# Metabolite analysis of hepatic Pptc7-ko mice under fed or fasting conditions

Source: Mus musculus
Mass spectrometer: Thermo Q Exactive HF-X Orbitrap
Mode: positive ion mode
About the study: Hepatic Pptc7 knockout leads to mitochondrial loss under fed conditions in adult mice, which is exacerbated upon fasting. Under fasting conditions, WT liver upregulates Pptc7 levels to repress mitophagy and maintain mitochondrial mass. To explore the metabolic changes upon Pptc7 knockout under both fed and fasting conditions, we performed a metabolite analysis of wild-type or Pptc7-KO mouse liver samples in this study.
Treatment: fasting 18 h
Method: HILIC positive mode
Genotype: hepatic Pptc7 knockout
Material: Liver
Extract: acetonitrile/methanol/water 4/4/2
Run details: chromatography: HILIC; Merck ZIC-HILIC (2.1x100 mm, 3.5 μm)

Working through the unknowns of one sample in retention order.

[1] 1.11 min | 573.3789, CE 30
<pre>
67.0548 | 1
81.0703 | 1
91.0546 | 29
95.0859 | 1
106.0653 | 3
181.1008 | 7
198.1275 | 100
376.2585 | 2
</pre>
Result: Small ions: 91.0546 C7H7+. Often a marker: 91.0546 (benzyl or tropylium); isomers are possible. Ranked ion formulas (unconfirmed): C35H49N4O3+, score 0.11. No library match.

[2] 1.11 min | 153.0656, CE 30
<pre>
92.0498 | 2
136.0392 | 100 [C7H6NO2+ loss of NH3]
153.0657 | 76 [C7H9N2O2+ precursor]
</pre>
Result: Likely formula C7H8N2O2 ([M+H]+, ion C7H9N2O2+).
Ranked candidates for C7H8N2O2 [M+H]+: N1-Methyl-4-pyridone-3-carboxamide, Cn1ccc(=O)c(C(N)=O)c1: 38% | 2,5-dihydroxybenzenecarboximidamide, N=C(N)c1cc(O)ccc1O: 4% | other: 58%

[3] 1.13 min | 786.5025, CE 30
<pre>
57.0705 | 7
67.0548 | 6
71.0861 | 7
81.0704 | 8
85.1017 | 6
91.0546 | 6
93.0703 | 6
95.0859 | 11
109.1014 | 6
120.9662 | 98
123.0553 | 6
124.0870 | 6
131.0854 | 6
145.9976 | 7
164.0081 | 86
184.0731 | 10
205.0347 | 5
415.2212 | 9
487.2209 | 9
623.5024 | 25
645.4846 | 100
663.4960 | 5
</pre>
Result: The ion is C43H74NNaO8P+.

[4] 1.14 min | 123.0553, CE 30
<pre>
78.0343 | 1 [C5H4N+ loss of CH3NO]
80.0500 | 17 [C5H6N+ loss of HNCO]
96.0448 | 5 [C5H6NO+ loss of HCN]
106.0291 | 2 [C6H4NO+ loss of NH3]
123.0554 | 100 [C6H7N2O+ precursor]
</pre>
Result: Likely Nicotinamide, NC(=O)c1cccnc1 or a close isomer (C6H6N2O, [M+H]+).
Ranked candidates for C6H6N2O [M+H]+: Nicotinamide, NC(=O)c1cccnc1: 45% | other: 55%

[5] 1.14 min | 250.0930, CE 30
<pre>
136.0617 | 100 [C5H6N5+ loss of C5H6O3]
137.0587 | 5
137.0650 | 15
138.0562 | 1
138.0620 | 5
138.0684 | 5
187.9770 | 3
192.1019 | 1
205.9875 | 10
206.1172 | 2
210.9930 | 1
229.0034 | 4
</pre>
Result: The ion is C10H12N5O3+.
Ranked candidates: Adenosine, Nc1ncnc2c1ncn2C1OC(CO)C(O)C1O as [M+H-H2O]+: 30% | Nc1ncnc2c1ncn2C1OC(CO)C=C1O as [M+H]+: 6% | Nc1ncnc2c1ncn2C1C=C(O)C(CO)O1 as [M+H]+ (in silico): 4% | other: 60%

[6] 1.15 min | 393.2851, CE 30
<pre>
293.1856 | 1
376.2591 | 100 [C21H34N3O3+ loss of NH3]
</pre>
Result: Ion formula probably C21H37N4O3+.
Ranked candidates for C21H33N3O3 [M+NH4]+: CC(C)(C)C(=O)Nc1cc(NC(=O)C(C)(C)C)cc(NC(=O)C(C)(C)C)c1: 45% | other: 55%

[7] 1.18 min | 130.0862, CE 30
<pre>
57.0705 | 100 [C4H9+ loss of C2H3NO2]
69.0995 | 8
74.0947 | 13
74.0970 | 94 [C4H12N+ loss of C2O2]
84.0449 | 26 [C4H6NO+ loss of C2H6O]
84.0813 | 20 [C5H10N+ loss of CH2O2]
86.0606 | 10 [C4H8NO+ loss of C2H4O]
103.0543 | 11
112.0759 | 9 [C6H10NO+ loss of H2O]
117.0639 | 8
130.0862 | 71 [C6H12NO2+ precursor]
</pre>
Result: [M+H]+ of C6H11NO2; best candidate, uncertain: N-(2-methylpropyl)-2-oxoacetamide, CC(C)CNC(=O)C=O. The spectrum may be mixed.
Ranked candidates for C6H11NO2 [M+H]+: N-(2-methylpropyl)-2-oxoacetamide, CC(C)CNC(=O)C=O: 58% | other: 42%

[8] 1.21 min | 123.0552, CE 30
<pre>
78.0343 | 1 [C5H4N+ loss of CH3NO]
80.0500 | 16 [C5H6N+ loss of HNCO]
96.0447 | 5 [C5H6NO+ loss of HCN]
106.0289 | 1 [C6H4NO+ loss of NH3]
123.0554 | 100 [C6H7N2O+ precursor]
</pre>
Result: Likely Nicotinamide, NC(=O)c1cccnc1 or a close isomer (C6H6N2O, [M+H]+).
Ranked candidates for C6H6N2O [M+H]+: Nicotinamide, NC(=O)c1cccnc1: 45% | other: 55%

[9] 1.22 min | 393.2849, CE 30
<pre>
293.1852 | 1
376.2588 | 100 [C21H34N3O3+ loss of NH3]
</pre>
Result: Ion formula probably C21H37N4O3+.
Ranked candidates for C21H33N3O3 [M+NH4]+: CC(C)(C)C(=O)Nc1cc(NC(=O)C(C)(C)C)cc(NC(=O)C(C)(C)C)c1: 45% | other: 55%

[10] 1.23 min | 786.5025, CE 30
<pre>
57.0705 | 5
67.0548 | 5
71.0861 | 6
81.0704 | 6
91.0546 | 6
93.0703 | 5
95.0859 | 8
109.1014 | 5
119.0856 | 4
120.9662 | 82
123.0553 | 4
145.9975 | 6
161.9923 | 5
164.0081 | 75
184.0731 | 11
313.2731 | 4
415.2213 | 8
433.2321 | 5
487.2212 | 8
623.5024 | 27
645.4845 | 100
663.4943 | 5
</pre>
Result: The ion is C43H74NNaO8P+.

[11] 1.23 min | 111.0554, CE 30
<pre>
56.0501 | 1
70.0657 | 2
81.0452 | 1
82.0531 | 35
83.0609 | 52 [C4H7N2+ loss of CO]
84.0449 | 1
93.0451 | 1
94.0654 | 1
96.0685 | 1
100.0115 | 1
111.0555 | 100 [C5H7N2O+ precursor]
</pre>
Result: [M+H]+ of C5H6N2O; best candidate, uncertain: Imidazole-4-acetaldehyde, O=CCc1c[nH]cn1.
Ranked candidates for C5H6N2O [M+H]+: Imidazole-4-acetaldehyde, O=CCc1c[nH]cn1: 59% | other: 41%

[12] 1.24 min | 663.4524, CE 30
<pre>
57.0705 | 3
383.1399 | 7 [C22H24O4P+]
439.2026 | 41 [C26H32O4P+]
495.2651 | 100 [C30H40O4P+ loss of C12H24]
551.3276 | 15 [C34H48O4P+ loss of C8H16]
607.3904 | 1
</pre>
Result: [M+H]+ of C42H63O4P; best candidate, uncertain: Tris(2,4-di-tert-butylphenyl)phosphate, CC(C)(C)c1ccc(OP(=O)(Oc2ccc(C(C)(C)C)cc2C(C)(C)C)Oc2ccc(C(C)(C)C)cc2C(C)(C)C)c(C(C)(C)C)c1.
Ranked candidates for C42H63O4P [M+H]+: Tris(2,4-di-tert-butylphenyl)phosphate, CC(C)(C)c1ccc(OP(=O)(Oc2ccc(C(C)(C)C)cc2C(C)(C)C)Oc2ccc(C(C)(C)C)cc2C(C)(C)C)c(C(C)(C)C)c1: 51% | tris(3,5-ditert-butylphenyl) phosphate, CC(C)(C)c1cc(OP(=O)(Oc2cc(C(C)(C)C)cc(C(C)(C)C)c2)Oc2cc(C(C)(C)C)cc(C(C)(C)C)c2)cc(C(C)(C)C)c1: 4% | other: 45%

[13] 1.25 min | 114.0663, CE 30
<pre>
58.0658 | 1 [C3H8N+ loss of CN2O]
68.0501 | 1
69.0704 | 1
72.0449 | 2 [C3H6NO+ loss of CH2N2]
72.0812 | 2
79.0548 | 2
86.0717 | 14 [C3H8N3+ loss of CO]
96.0808 | 1
104.0821 | 2
106.9474 | 1
114.0663 | 100 [C4H8N3O+ precursor]
</pre>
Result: [M+H]+ of C4H7N3O; a weak lead is Creatinine, CN1CC(=O)NC1=N or something close to it.
Ranked candidates: Creatinine, CN1CC(=O)NC1=N as [M+H]+: 27% | Creatine, CN(CC(=O)O)C(=N)N as [M+H-H2O]+: 7% | other: 66%

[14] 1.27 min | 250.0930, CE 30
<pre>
136.0617 | 100 [C5H6N5+ loss of C5H6O3]
137.0587 | 3
137.0650 | 11
138.0620 | 4
138.0684 | 3
187.9768 | 2
205.9874 | 8
206.1177 | 2
229.0035 | 3
</pre>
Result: The ion is C10H12N5O3+.
Ranked candidates: Adenosine, Nc1ncnc2c1ncn2C1OC(CO)C(O)C1O as [M+H-H2O]+: 30% | Nc1ncnc2c1ncn2C1OC(CO)C=C1O as [M+H]+: 6% | Nc1ncnc2c1ncn2C1C=C(O)C(CO)O1 as [M+H]+ (in silico): 4% | other: 60%

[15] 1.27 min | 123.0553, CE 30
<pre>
78.0343 | 1 [C5H4N+ loss of CH3NO]
80.0500 | 19 [C5H6N+ loss of HNCO]
96.0448 | 5 [C5H6NO+ loss of HCN]
106.0290 | 2 [C6H4NO+ loss of NH3]
123.0554 | 100 [C6H7N2O+ precursor]
</pre>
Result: Likely Nicotinamide, NC(=O)c1cccnc1 or a close isomer (C6H6N2O, [M+H]+). Likely class: Pyridines and derivatives.
Ranked candidates for C6H6N2O [M+H]+: Nicotinamide, NC(=O)c1cccnc1: 45% | other: 55%

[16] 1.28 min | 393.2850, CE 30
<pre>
293.1851 | 1
376.2589 | 100 [C21H34N3O3+ loss of NH3]
</pre>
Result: Ion formula probably C21H37N4O3+.
Ranked candidates for C21H33N3O3 [M+NH4]+: CC(C)(C)C(=O)Nc1cc(NC(=O)C(C)(C)C)cc(NC(=O)C(C)(C)C)c1: 45% | other: 55%

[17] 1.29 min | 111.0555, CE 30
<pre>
56.0502 | 2
69.0453 | 1
70.0657 | 1
81.0452 | 1
82.0530 | 38
83.0608 | 51 [C4H7N2+ loss of CO]
84.0448 | 1
91.0063 | 1
94.0655 | 1
96.0686 | 1
111.0555 | 100 [C5H7N2O+ precursor]
</pre>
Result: [M+H]+ of C5H6N2O; best candidate, uncertain: Imidazole-4-acetaldehyde, O=CCc1c[nH]cn1.
Ranked candidates for C5H6N2O [M+H]+: Imidazole-4-acetaldehyde, O=CCc1c[nH]cn1: 59% | other: 41%

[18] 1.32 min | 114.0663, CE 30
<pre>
55.0166 | 1
58.0658 | 1 [C3H8N+ loss of CN2O]
62.0088 | 1
68.0499 | 1
69.0704 | 1
72.0449 | 2 [C3H6NO+ loss of CH2N2]
72.0812 | 1
79.0546 | 1
86.0717 | 15 [C3H8N3+ loss of CO]
96.0813 | 1
104.0821 | 1
114.0663 | 100 [C4H8N3O+ precursor]
</pre>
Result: [M+H]+ of C4H7N3O; a weak lead is Creatinine, CN1CC(=O)NC1=N or something close to it.
Ranked candidates: Creatinine, CN1CC(=O)NC1=N as [M+H]+: 27% | Creatine, CN(CC(=O)O)C(=N)N as [M+H-H2O]+: 7% | other: 66%

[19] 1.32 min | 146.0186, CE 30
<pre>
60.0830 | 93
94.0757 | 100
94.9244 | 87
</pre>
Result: Reads as inorganic or metal-containing ion. This scan alone may not settle the call.

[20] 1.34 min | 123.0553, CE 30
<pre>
78.0342 | 1 [C5H4N+ loss of CH3NO]
80.0500 | 17 [C5H6N+ loss of HNCO]
96.0447 | 5 [C5H6NO+ loss of HCN]
106.0290 | 2 [C6H4NO+ loss of NH3]
123.0554 | 100 [C6H7N2O+ precursor]
</pre>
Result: Likely Nicotinamide, NC(=O)c1cccnc1 or a close isomer (C6H6N2O, [M+H]+). Likely class: Pyridines and derivatives.
Ranked candidates for C6H6N2O [M+H]+: Nicotinamide, NC(=O)c1cccnc1: 45% | other: 55%

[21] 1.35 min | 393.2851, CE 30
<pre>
293.1851 | 1
376.2590 | 100 [C21H34N3O3+ loss of NH3]
</pre>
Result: Ion formula probably C21H37N4O3+.
Ranked candidates for C21H33N3O3 [M+NH4]+: CC(C)(C)C(=O)Nc1cc(NC(=O)C(C)(C)C)cc(NC(=O)C(C)(C)C)c1: 45% | other: 55%

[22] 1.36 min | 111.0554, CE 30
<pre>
56.0501 | 1
69.0452 | 1
70.0657 | 1
81.0451 | 1
82.0530 | 38
83.0608 | 52 [C4H7N2+ loss of CO]
84.0448 | 1
96.0684 | 1
111.0555 | 100 [C5H7N2O+ precursor]
</pre>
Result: [M+H]+ of C5H6N2O; best candidate, uncertain: Imidazole-4-acetaldehyde, O=CCc1c[nH]cn1.
Ranked candidates for C5H6N2O [M+H]+: Imidazole-4-acetaldehyde, O=CCc1c[nH]cn1: 59% | other: 41%
